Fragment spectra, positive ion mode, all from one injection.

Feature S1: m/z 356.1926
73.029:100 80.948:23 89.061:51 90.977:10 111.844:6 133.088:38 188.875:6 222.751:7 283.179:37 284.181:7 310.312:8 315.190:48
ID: Low-mass fragments fit 89.061 C4H9O2+, 73.029 C3H5O2+. Formula: undetermined. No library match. Retention time: 376 s.

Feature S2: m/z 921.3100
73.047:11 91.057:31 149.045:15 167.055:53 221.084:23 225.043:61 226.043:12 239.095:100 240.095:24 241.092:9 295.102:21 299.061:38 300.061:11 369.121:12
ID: Reads as siloxane background ion. Retention time: 379 s.

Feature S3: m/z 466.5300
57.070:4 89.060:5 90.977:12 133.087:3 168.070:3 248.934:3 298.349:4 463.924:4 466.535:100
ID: Tentative composition C32H68N+. This scan alone may not settle the call. Retention time: 392 s.

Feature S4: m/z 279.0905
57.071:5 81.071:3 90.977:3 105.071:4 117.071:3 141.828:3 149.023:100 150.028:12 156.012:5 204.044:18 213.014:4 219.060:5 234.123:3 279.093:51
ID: Tentative composition C18H16OP+. This scan alone may not settle the call. Some main peaks are unassigned, so the spectrum may be mixed. Retention time: 395 s.

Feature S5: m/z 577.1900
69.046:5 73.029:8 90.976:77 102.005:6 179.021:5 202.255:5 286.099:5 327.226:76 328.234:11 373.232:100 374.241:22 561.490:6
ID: Low-mass fragments fit 73.029 C3H5O2+, 69.046 C3H5N2+. Formula: undetermined. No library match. Retention time: 429 s.

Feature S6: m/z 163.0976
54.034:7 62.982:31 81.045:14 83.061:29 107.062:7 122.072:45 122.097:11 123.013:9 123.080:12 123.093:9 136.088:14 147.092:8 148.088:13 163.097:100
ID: Tentative composition C8H11N4+. Retention time: 436 s.
Peak assignments: m/z 54.034 C3H4N+ | m/z 81.045 C4H5N2+ | m/z 83.061 C4H7N2+ | m/z 107.062 C6H7N2+ | m/z 122.072 C6H8N3+ | m/z 123.093 C7H11N2+ | m/z 136.088 C7H10N3+ | m/z 163.097 precursor

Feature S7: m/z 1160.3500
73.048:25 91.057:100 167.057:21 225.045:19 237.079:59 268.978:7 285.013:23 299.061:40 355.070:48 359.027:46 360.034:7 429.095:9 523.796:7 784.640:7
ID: Reads as siloxane background ion. Retention time: 451 s.

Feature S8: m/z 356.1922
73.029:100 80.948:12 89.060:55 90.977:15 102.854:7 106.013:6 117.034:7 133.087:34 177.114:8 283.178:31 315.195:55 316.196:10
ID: Low-mass fragments fit 89.060 C4H9O2+, 73.029 C3H5O2+. Formula: undetermined. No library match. Retention time: 453 s.

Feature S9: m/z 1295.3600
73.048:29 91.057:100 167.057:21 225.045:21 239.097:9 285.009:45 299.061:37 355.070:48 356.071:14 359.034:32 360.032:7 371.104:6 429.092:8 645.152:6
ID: Reads as siloxane background ion. Retention time: 454 s.

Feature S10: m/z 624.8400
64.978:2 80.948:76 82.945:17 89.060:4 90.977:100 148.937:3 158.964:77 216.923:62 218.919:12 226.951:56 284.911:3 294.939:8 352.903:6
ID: Reads as inorganic or metal-containing ion. Retention time: 460 s.

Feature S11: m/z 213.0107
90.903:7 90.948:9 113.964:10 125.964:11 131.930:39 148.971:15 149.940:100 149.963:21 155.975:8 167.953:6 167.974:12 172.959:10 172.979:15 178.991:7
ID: Reads as inorganic or metal-containing ion. Retention time: 467 s.

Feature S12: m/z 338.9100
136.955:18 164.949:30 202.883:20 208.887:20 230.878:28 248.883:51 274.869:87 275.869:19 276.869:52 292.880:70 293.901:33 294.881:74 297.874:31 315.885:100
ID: Reads as inorganic or metal-containing ion. Retention time: 468 s.

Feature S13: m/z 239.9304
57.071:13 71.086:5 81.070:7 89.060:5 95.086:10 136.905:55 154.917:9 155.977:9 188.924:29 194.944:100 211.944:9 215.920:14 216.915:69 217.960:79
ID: Reads as inorganic or metal-containing ion. Retention time: 527 s.

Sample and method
Source: Homo sapiens
Acquired on: Q Exactive
Preparation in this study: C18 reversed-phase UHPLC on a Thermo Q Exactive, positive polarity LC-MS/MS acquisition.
Method: C18 RP-UHPLC, positive mode, Q Exactive
Material: feces
Project: ONR HumanStudy
MassIVE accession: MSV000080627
